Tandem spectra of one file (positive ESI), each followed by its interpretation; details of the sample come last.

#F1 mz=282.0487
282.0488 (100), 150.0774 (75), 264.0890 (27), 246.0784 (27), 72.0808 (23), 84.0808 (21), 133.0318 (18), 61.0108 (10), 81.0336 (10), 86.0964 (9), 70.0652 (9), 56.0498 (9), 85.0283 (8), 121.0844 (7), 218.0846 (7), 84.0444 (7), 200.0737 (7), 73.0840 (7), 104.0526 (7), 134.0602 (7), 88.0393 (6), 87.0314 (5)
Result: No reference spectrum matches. Formula: undetermined. By mass alone: 150.0774 C6H8N5+, 88.0393 C3H6NO2+, 85.0283 C4H5O2+, 84.0444 C4H6NO+, 81.0336 C5H5O+, 72.0808 C4H10N+, 70.0652 C4H8N+, 56.0498 C3H6N+. RT 20 s.

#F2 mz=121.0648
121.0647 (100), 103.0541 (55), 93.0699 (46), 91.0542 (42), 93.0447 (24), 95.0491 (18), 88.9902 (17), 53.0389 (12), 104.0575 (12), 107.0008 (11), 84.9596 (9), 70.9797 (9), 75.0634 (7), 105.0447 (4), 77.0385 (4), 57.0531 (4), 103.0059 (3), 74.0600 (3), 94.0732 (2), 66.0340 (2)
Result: Composition C8H9O+; not identified further. A better scan would help confirm this. RT 21 s.
Peak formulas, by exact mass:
121.0647 precursor
103.0541 C8H7+ loss of H2O
95.0491 C6H7O+ loss of C2H2
93.0699 C7H9+ loss of CO
91.0542 C7H7+ loss of CH2O
77.0385 C6H5+ loss of C2H4O
53.0389 C4H5+ loss of C4H4O

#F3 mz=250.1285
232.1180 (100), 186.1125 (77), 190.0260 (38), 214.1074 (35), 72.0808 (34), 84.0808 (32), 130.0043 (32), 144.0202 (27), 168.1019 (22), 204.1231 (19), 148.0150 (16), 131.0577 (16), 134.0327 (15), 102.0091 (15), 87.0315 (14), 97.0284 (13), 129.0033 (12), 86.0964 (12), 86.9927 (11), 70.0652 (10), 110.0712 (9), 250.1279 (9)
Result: C10H20NO6+; most likely C10H19NO6 as [M+H]+. No structure assigned. Class: Carboxylic acids and derivatives. RT 24 s.
Candidates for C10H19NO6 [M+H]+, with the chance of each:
CC(C)C(NCC1(O)OCC(O)C1O)C(=O)O (in silico) (0.14)
CC(C)C(NCC(=O)C(O)C(O)CO)C(=O)O (0.13)
O=C(O)CCCCNCC1(O)OCC(O)C1O (0.04)
none of these (0.69)
Peak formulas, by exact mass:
250.1279 precursor
232.1180 C10H18NO5+ loss of H2O
214.1074 C10H16NO4+ loss of 2 H2O
204.1231 C9H18NO4+ loss of CH2O2
186.1125 C9H16NO3+ loss of CH2O2 + H2O
168.1019 C9H14NO2+ loss of CH6O4
97.0284 C5H5O2+
86.0964 C5H12N+
84.0808 C5H10N+
72.0808 C4H10N+
70.0652 C4H8N+

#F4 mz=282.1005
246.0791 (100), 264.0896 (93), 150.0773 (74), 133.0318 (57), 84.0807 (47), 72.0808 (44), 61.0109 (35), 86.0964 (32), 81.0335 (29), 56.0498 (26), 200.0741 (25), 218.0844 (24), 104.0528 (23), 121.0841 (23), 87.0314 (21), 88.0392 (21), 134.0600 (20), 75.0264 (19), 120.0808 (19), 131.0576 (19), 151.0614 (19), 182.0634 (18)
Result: C10H20NO6S+; most likely C10H19NO6S as [M+H]+. No structure assigned. RT 25 s.
Candidates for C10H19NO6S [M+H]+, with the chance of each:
CSCCC(NCC(=O)C(O)C(O)CO)C(=O)O (0.11)
none of these (0.89)
Peak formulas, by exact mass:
264.0896 C10H18NO5S+ loss of H2O
246.0791 C10H16NO4S+ loss of 2 H2O
218.0844 C9H16NO3S+ loss of CH2O2 + H2O
200.0741 C9H14NO2S+ loss of CH6O4
182.0634 C9H12NOS+
134.0600 C8H8NO+
133.0318 C5H9O2S+
120.0808 C8H10N+
104.0528 C4H10NS+
88.0392 C3H6NO2+
86.0964 C5H12N+
84.0807 C5H10N+
81.0335 C5H5O+
75.0264 C3H7S+
72.0808 C4H10N+
61.0109 C2H5S+
56.0498 C3H6N+

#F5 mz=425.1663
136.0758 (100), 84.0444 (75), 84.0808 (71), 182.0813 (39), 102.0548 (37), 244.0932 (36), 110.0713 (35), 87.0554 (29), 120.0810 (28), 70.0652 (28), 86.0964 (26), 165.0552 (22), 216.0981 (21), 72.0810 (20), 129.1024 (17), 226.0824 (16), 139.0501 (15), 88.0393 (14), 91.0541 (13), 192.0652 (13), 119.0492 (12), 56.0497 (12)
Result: Tentatively Asn-Glu-Tyr, NC(=O)CC(N)C(=O)NC(CCC(=O)O)C(=O)NC(Cc1ccc(O)cc1)C(=O)O or a related isomer (C18H24N4O8, [M+H]+). RT 44 s.
Candidates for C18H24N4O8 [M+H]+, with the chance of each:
Asn-Glu-Tyr, NC(=O)CC(N)C(=O)NC(CCC(=O)O)C(=O)NC(Cc1ccc(O)cc1)C(=O)O (0.45)
none of these (0.55)
Peak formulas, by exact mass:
244.0932 C9H14N3O5+
226.0824 C9H12N3O4+
216.0981 C8H14N3O4+
192.0652 C10H10NO3+
182.0813 C9H12NO3+
165.0552 C9H9O3+
139.0501 C6H7N2O2+
136.0758 C8H10NO+
129.1024 C6H13N2O+
120.0810 C8H10N+
119.0492 C8H7O+
110.0713 C5H8N3+
102.0548 C4H8NO2+
91.0541 C7H7+
88.0393 C3H6NO2+
87.0554 C3H7N2O+
86.0964 C5H12N+
84.0808 C5H10N+
84.0444 C4H6NO+
72.0810 C4H10N+
70.0652 C4H8N+
56.0497 C3H6N+

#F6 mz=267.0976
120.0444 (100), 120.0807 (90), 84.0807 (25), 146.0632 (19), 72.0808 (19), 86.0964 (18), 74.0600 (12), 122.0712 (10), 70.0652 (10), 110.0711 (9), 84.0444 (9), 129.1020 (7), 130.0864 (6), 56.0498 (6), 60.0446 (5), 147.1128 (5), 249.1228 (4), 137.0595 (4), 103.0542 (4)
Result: Tentatively Aminobenzoyl-glutamate, Nc1ccc(C(=O)NC(CCC(=O)O)C(=O)O)cc1 (C12H14N2O5, [M+H]+). Class: Carboxylic acids and derivatives. RT 46 s.
Candidates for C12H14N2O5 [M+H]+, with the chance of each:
Aminobenzoyl-glutamate, Nc1ccc(C(=O)NC(CCC(=O)O)C(=O)O)cc1 (0.68)
none of these (0.32)
Peak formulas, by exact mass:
137.0595 C8H9O2+
130.0864 C6H12NO2+
120.0807 C8H10N+
120.0444 C7H6NO+
103.0542 C8H7+
84.0807 C5H10N+
84.0444 C4H6NO+
74.0600 C3H8NO+
72.0808 C4H10N+
70.0652 C4H8N+
60.0446 C2H6NO+
56.0498 C3H6N+

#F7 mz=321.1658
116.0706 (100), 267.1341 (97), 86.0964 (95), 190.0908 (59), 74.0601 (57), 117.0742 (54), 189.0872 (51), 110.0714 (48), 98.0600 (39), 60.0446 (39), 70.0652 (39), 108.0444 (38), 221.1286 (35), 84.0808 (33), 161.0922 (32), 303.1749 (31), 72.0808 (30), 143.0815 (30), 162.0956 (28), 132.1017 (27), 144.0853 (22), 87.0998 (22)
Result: Best ion formula, uncertain: C13H25N2O7+. The call may need more than this one scan. RT 74 s.
Peak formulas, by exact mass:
267.1341 C13H19N2O4+ loss of 3 H2O
221.1286 C12H17N2O2+
189.0872 C7H13N2O4+
161.0922 C6H13N2O3+
143.0815 C6H11N2O2+
132.1017 C6H14NO2+
116.0706 C5H10NO2+
108.0444 C6H6NO+
98.0600 C5H8NO+
86.0964 C5H12N+
84.0808 C5H10N+
74.0601 C3H8NO+
72.0808 C4H10N+
70.0652 C4H8N+
60.0446 C2H6NO+

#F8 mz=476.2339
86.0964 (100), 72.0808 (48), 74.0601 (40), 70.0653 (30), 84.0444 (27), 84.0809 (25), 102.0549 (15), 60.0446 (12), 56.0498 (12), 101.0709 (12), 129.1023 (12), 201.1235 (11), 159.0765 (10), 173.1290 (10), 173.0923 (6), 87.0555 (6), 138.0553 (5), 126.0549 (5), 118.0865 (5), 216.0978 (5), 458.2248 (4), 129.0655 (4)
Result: C19H34N5O9+; most likely C19H33N5O9 as [M+H]+. No structure assigned. RT 82 s.
Peak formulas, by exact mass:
458.2248 C19H32N5O8+ loss of H2O
216.0978 C8H14N3O4+
201.1235 C9H17N2O3+
173.1290 C8H17N2O2+
173.0923 C7H13N2O3+
159.0765 C6H11N2O3+
138.0553 C7H8NO2+
129.1023 C6H13N2O+
129.0655 C5H9N2O2+
126.0549 C6H8NO2+
118.0865 C5H12NO2+
102.0549 C4H8NO2+
101.0709 C4H9N2O+
87.0555 C3H7N2O+
86.0964 C5H12N+
84.0809 C5H10N+
84.0444 C4H6NO+
74.0601 C3H8NO+
72.0808 C4H10N+
70.0653 C4H8N+
60.0446 C2H6NO+
56.0498 C3H6N+

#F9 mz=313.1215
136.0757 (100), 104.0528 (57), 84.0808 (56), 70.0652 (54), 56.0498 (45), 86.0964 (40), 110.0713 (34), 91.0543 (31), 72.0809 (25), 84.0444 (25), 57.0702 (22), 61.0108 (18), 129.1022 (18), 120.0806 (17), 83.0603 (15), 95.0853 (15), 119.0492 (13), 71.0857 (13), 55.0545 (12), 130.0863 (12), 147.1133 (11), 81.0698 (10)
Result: Likely Methionyl-tyrosine, CSCCC(N)C(=O)NC(Cc1ccc(O)cc1)C(=O)O or a close isomer (C14H20N2O4S, [M+H]+). Class: Carboxylic acids and derivatives. RT 86 s.
Candidates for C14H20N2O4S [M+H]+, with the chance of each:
Methionyl-tyrosine, CSCCC(N)C(=O)NC(Cc1ccc(O)cc1)C(=O)O (0.75)
none of these (0.25)
Peak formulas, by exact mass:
147.1133 C6H15N2O2+
136.0757 C8H10NO+
130.0863 C6H12NO2+
129.1022 C6H13N2O+
120.0806 C8H10N+
119.0492 C8H7O+
104.0528 C4H10NS+
95.0853 C7H11+
91.0543 C7H7+
86.0964 C5H12N+
84.0808 C5H10N+
84.0444 C4H6NO+
83.0603 C4H7N2+
81.0698 C6H9+
72.0809 C4H10N+
71.0857 C5H11+
70.0652 C4H8N+
61.0108 C2H5S+
57.0702 C4H9+
56.0498 C3H6N+
55.0545 C4H7+

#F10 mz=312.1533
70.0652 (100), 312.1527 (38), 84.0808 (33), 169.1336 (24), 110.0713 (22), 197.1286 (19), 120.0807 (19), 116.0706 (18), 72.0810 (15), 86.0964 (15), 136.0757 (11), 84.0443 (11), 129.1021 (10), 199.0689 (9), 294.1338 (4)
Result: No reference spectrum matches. Formula: undetermined. By mass alone: 169.1336 C9H17N2O+, 129.1021 C6H13N2O+, 120.0807 C8H10N+, 116.0706 C5H10NO2+, 110.0713 C5H8N3+, 86.0964 C5H12N+, 84.0808 C5H10N+, 84.0443 C4H6NO+, 72.0810 C4H10N+, 70.0652 C4H8N+. RT 128 s.

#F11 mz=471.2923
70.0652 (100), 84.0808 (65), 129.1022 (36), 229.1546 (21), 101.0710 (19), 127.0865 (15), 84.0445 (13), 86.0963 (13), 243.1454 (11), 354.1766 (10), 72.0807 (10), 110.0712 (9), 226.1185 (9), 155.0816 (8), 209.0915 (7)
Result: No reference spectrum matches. Tentative formulas, best first: C21H39N6O6+ 0.32. By mass alone: 155.0816 C7H11N2O2+, 129.1022 C6H13N2O+, 127.0865 C6H11N2O+, 110.0712 C5H8N3+, 101.0710 C4H9N2O+, 86.0963 C5H12N+, 84.0808 C5H10N+, 84.0445 C4H6NO+, 72.0807 C4H10N+, 70.0652 C4H8N+. RT 130 s.

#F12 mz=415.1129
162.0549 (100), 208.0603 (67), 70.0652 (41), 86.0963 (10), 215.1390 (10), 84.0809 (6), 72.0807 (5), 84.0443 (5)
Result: Best ion formula, uncertain: C20H19N2O8+. RT 131 s.
Peak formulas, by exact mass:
208.0603 C10H10NO4+
162.0549 C9H8NO2+
84.0809 C5H10N+
84.0443 C4H6NO+
72.0807 C4H10N+
70.0652 C4H8N+

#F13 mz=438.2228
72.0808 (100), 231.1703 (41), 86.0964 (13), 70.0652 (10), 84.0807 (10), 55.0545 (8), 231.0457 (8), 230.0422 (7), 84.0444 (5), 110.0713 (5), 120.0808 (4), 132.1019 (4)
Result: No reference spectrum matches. Tentative formulas, best first: C21H32N3O7+ 0.48. By mass alone: 86.0964 C5H12N+, 84.0807 C5H10N+, 72.0808 C4H10N+, 70.0652 C4H8N+, 55.0545 C4H7+. RT 137 s.

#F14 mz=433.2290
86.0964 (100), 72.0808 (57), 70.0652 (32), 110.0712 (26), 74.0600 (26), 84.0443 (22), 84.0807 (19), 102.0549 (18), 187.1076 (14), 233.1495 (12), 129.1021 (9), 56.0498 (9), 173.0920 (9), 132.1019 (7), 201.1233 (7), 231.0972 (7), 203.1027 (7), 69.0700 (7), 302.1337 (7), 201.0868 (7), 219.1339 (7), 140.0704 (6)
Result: C18H33N4O8+; most likely C18H32N4O8 as [M+H]+. No structure assigned. Class: Polypeptides. RT 144 s.
Peak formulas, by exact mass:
302.1337 C12H20N3O6+
233.1495 C10H21N2O4+
231.0972 C9H15N2O5+
219.1339 C9H19N2O4+
203.1027 C8H15N2O4+
201.1233 C9H17N2O3+
201.0868 C8H13N2O4+
187.1076 C8H15N2O3+
173.0920 C7H13N2O3+
140.0704 C7H10NO2+
132.1019 C6H14NO2+
129.1021 C6H13N2O+
110.0712 C5H8N3+
102.0549 C4H8NO2+
86.0964 C5H12N+
84.0807 C5H10N+
84.0443 C4H6NO+
74.0600 C3H8NO+
72.0808 C4H10N+
70.0652 C4H8N+
69.0700 C5H9+
56.0498 C3H6N+

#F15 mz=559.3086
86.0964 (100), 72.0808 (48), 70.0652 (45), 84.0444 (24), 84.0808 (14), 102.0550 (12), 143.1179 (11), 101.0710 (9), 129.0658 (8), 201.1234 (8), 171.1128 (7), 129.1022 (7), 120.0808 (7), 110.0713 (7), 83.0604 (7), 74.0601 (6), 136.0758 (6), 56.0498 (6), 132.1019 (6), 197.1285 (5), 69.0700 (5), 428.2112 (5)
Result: Best ion formula, uncertain: C24H43N6O9+. The call may need more than this one scan. RT 150 s.
Peak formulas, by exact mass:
201.1234 C9H17N2O3+
197.1285 C10H17N2O2+
171.1128 C8H15N2O2+
143.1179 C7H15N2O+
136.0758 C8H10NO+
132.1019 C6H14NO2+
129.1022 C6H13N2O+
129.0658 C5H9N2O2+
120.0808 C8H10N+
110.0713 C5H8N3+
102.0550 C4H8NO2+
101.0710 C4H9N2O+
86.0964 C5H12N+
84.0808 C5H10N+
84.0444 C4H6NO+
83.0604 C4H7N2+
74.0601 C3H8NO+
72.0808 C4H10N+
70.0652 C4H8N+
69.0700 C5H9+
56.0498 C3H6N+

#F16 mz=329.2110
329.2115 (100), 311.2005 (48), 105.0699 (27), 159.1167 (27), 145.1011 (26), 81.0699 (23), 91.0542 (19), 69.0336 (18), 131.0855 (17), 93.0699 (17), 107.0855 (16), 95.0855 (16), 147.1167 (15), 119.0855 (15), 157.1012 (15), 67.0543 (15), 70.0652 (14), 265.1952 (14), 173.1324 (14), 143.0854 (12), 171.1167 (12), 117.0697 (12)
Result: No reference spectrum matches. Formula: undetermined. Mass differences fit H2O to 311.2005, CH2O2 + H2O to 265.1952. By mass alone: 173.1324 C13H17+, 171.1167 C13H15+, 159.1167 C12H15+, 157.1012 C12H13+, 147.1167 C11H15+, 145.1011 C11H13+, 143.0854 C11H11+, 131.0855 C10H11+, 119.0855 C9H11+, 117.0697 C9H9+, 107.0855 C8H11+, 105.0699 C8H9+, 95.0855 C7H11+, 93.0699 C7H9+, 91.0542 C7H7+, 81.0699 C6H9+, 70.0652 C4H8N+, 69.0336 C4H5O+, 67.0543 C5H7+. RT 156 s.

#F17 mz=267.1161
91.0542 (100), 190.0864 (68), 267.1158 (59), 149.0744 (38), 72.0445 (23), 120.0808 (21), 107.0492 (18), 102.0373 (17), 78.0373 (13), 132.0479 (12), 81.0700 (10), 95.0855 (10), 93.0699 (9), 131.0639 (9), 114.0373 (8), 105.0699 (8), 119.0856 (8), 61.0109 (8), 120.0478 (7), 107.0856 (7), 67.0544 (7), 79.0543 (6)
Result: Tentatively 3-[(2-phenylacetyl)amino]-N-(2-sulfanylethyl)propanamide, O=C(CCNC(=O)Cc1ccccc1)NCCS (C13H18N2O2S, [M+H]+). RT 161 s.
Candidates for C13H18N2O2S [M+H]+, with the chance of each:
3-[(2-phenylacetyl)amino]-N-(2-sulfanylethyl)propanamide, O=C(CCNC(=O)Cc1ccccc1)NCCS (0.61)
none of these (0.39)
Peak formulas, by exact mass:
267.1158 precursor
190.0864 C11H12NO2+ loss of C2H7NS
149.0744 C5H13N2OS+
132.0479 C5H10NOS+
131.0639 C5H11N2S+
120.0808 C8H10N+
120.0478 C4H10NOS+
119.0856 C9H11+
114.0373 C5H8NS+
107.0856 C8H11+
107.0492 C7H7O+
105.0699 C8H9+
102.0373 C4H8NS+
95.0855 C7H11+
93.0699 C7H9+
91.0542 C7H7+
81.0700 C6H9+
79.0543 C6H7+
78.0373 C2H8NS+
72.0445 C3H6NO+
67.0544 C5H7+
61.0109 C2H5S+

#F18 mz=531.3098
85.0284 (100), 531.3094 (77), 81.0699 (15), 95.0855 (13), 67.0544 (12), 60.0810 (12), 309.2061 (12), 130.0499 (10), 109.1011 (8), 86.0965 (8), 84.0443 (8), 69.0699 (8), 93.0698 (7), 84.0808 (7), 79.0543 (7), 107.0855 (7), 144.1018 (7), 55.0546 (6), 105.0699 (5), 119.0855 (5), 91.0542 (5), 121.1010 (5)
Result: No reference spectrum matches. Tentative formulas, best first: C26H47N2O7S+ 0.73. If C26H47N2O7S+: peaks explained: 309.2061 C18H29O4+, 144.1018 C7H14NO2+, 130.0499 C5H8NO3+, 121.1010 C9H13+, 119.0855 C9H11+, 109.1011 C8H13+, 107.0855 C8H11+, 105.0699 C8H9+, 95.0855 C7H11+, 93.0698 C7H9+, 91.0542 C7H7+, 86.0965 C5H12N+, 85.0284 C4H5O2+, 84.0808 C5H10N+, 84.0443 C4H6NO+, 81.0699 C6H9+, 79.0543 C6H7+, 69.0699 C5H9+, 67.0544 C5H7+, 60.0810 C3H10N+, 55.0546 C4H7+. RT 168 s.

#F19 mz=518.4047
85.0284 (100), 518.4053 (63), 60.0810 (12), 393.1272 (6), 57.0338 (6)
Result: Best ion formula, uncertain: C28H56NO7+. The call may need more than this one scan. RT 171 s.
Peak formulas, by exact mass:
518.4053 precursor
85.0284 C4H5O2+
57.0338 C3H5O+

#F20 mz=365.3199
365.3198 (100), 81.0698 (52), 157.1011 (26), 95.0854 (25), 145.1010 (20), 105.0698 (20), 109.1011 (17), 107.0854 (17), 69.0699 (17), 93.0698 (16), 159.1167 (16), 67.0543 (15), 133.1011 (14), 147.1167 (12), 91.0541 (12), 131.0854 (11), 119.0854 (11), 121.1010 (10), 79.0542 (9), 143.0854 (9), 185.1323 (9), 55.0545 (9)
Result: C27H41+; most likely C27H44O2 as [M+H-2H2O]+. No structure assigned. Class: Steroids and steroid derivatives. RT 182 s.
Peak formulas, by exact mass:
365.3198 precursor
185.1323 C14H17+
159.1167 C12H15+
157.1011 C12H13+
147.1167 C11H15+
145.1010 C11H13+
143.0854 C11H11+
133.1011 C10H13+
131.0854 C10H11+
121.1010 C9H13+
119.0854 C9H11+
109.1011 C8H13+
107.0854 C8H11+
105.0698 C8H9+
95.0854 C7H11+
93.0698 C7H9+
91.0541 C7H7+
81.0698 C6H9+
79.0542 C6H7+
69.0699 C5H9+
67.0543 C5H7+
55.0545 C4H7+

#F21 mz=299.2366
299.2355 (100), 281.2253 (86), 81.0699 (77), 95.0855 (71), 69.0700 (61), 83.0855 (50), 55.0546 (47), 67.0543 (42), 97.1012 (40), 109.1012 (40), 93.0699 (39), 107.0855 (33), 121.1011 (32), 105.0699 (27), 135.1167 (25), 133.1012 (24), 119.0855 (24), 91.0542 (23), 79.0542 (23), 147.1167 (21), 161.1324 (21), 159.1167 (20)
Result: Best ion formula, uncertain: C21H31O+. RT 183 s.
Peak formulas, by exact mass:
299.2355 precursor
161.1324 C12H17+
159.1167 C12H15+
147.1167 C11H15+
135.1167 C10H15+
133.1012 C10H13+
121.1011 C9H13+
119.0855 C9H11+
109.1012 C8H13+
107.0855 C8H11+
105.0699 C8H9+
97.1012 C7H13+
95.0855 C7H11+
93.0699 C7H9+
91.0542 C7H7+
83.0855 C6H11+
81.0699 C6H9+
79.0542 C6H7+
69.0700 C5H9+
67.0543 C5H7+
55.0546 C4H7+

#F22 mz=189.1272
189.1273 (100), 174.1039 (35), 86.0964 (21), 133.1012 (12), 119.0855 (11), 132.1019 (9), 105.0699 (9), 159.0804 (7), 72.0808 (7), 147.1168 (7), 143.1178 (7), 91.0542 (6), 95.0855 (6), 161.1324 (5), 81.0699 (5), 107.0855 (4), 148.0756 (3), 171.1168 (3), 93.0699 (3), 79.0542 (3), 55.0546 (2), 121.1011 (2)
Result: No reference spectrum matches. Formula: undetermined. Mass differences fit CO to 161.1324, C2H2O to 147.1168. By mass alone: 171.1168 C13H15+, 161.1324 C12H17+, 147.1168 C11H15+, 133.1012 C10H13+, 121.1011 C9H13+, 119.0855 C9H11+, 107.0855 C8H11+, 105.0699 C8H9+, 95.0855 C7H11+, 93.0699 C7H9+, 91.0542 C7H7+, 81.0699 C6H9+, 79.0542 C6H7+, 55.0546 C4H7+. RT 183 s.

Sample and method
Organism: Mus musculus
Acquired on: Q Exactive
Sample metadata: material: colon contents; method: reverse phase C8, positive ESI, Q Exactive Plus, ddMS2; treatment: Trypanosoma cruzi infection; time: 89 days post infection
Title: Mice GIMap Large-Intestine Positive
